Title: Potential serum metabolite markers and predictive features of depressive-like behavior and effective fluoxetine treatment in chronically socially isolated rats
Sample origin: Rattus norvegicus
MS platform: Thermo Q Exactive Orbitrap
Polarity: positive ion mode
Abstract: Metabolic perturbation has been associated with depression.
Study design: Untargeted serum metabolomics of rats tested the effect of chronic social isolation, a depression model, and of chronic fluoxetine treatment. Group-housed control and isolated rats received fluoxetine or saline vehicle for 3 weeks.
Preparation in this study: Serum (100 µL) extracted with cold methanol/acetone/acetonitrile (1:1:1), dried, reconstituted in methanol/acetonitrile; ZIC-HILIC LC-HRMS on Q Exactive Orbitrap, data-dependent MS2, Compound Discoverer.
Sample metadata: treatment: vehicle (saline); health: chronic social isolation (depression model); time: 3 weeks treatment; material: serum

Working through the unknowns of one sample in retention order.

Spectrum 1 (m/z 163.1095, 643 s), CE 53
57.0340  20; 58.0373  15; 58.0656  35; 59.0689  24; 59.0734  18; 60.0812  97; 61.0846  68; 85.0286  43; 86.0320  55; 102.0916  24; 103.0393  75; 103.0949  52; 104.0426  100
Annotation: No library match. No formula scored well. The spectrum may be mixed.

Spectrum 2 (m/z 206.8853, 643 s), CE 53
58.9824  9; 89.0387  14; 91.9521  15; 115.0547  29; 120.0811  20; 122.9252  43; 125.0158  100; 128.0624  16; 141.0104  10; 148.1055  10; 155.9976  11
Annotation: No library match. No formula scored well.

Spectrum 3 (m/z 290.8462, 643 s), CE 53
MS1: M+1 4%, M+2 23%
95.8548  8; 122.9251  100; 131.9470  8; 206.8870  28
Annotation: Likely inorganic or metal-containing ion. Estimated probability 0.65.
